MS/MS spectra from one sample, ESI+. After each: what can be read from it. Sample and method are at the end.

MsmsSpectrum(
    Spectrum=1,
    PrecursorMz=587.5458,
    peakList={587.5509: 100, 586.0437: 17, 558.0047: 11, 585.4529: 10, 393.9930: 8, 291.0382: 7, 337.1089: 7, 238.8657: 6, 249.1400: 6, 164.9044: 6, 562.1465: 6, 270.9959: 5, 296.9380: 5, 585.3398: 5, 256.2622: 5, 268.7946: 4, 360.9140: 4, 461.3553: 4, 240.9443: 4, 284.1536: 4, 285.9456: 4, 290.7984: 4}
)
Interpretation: The ion is C36H72N2NaO2+. Another ion of the same compound would help confirm this. Elutes at 7.4 min.

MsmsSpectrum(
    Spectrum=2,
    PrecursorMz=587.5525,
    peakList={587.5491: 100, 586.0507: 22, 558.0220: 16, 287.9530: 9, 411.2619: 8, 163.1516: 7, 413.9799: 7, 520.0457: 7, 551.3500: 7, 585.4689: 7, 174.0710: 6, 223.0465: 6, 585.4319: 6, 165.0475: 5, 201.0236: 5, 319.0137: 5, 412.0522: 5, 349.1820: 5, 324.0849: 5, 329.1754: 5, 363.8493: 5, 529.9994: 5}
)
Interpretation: The ion is C36H72N2NaO2+. Another ion of the same compound would help confirm this. Elutes at 7.4 min.

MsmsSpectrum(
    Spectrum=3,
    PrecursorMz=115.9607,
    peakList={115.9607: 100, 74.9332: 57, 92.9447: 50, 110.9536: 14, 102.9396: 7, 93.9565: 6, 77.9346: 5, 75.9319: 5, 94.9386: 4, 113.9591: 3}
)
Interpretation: Likely inorganic or metal-containing ion. This scan alone may not settle the call. Elutes at 7.5 min.

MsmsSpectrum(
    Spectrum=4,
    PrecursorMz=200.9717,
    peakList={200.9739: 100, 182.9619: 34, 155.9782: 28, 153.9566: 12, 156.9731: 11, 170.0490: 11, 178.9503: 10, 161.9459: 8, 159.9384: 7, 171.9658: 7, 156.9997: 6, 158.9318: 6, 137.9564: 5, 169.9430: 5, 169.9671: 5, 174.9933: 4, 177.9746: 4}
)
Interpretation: Likely inorganic or metal-containing ion. This scan alone may not settle the call. Elutes at 7.4 min.

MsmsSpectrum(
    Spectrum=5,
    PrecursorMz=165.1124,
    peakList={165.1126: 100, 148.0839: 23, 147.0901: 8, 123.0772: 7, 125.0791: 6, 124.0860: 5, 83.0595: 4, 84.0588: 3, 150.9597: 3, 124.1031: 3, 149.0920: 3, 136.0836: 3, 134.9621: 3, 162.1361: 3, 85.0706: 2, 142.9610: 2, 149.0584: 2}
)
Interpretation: The ion is C8H13N4+. This scan alone may not settle the call. Elutes at 7.5 min.

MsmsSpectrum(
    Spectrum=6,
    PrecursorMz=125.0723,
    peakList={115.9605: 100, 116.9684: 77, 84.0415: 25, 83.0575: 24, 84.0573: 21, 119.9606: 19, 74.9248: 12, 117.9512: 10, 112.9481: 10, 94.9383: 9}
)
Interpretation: Likely inorganic or metal-containing ion. This scan alone may not settle the call. Elutes at 7.5 min.

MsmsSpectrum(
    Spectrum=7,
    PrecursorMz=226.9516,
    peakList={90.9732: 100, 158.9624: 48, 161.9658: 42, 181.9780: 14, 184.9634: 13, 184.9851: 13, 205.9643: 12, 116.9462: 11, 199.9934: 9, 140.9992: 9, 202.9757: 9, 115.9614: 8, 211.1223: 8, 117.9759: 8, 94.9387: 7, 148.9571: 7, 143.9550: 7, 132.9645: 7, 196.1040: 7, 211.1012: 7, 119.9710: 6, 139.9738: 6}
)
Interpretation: Reads as salt cluster ion (C3H3O6Na4+). This scan alone may not settle the call. Elutes at 7.5 min.

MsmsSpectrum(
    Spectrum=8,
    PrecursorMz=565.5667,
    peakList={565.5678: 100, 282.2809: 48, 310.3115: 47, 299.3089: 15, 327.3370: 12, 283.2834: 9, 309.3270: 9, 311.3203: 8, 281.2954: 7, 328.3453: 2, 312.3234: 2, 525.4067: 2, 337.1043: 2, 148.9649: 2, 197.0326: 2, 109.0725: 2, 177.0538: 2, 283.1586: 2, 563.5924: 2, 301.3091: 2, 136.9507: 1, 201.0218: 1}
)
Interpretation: Likely N-[2-(hexadecanoylamino)ethyl]octadecanamide, CCCCCCCCCCCCCCCCCC(=O)NCCNC(=O)CCCCCCCCCCCCCCC or a close isomer (C36H72N2O2, [M+H]+). Elutes at 7.3 min.
Annotated peaks: 281.2954 C18H37N2+; 282.2809 C18H36NO+; 309.3270 C20H41N2+; 310.3115 C20H40NO+; 327.3370 C20H43N2O+; 565.5678 C36H73N2O2+ (precursor)
Ranked candidates for C36H72N2O2 [M+H]+: N-[2-(hexadecanoylamino)ethyl]octadecanamide, CCCCCCCCCCCCCCCCCC(=O)NCCNC(=O)CCCCCCCCCCCCCCC: 0.71; not listed: 0.29

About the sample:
Sample origin: Homo sapiens
Instrument: maXis
Sample: run type: standard
Dataset: DrugMetabolism
Tags: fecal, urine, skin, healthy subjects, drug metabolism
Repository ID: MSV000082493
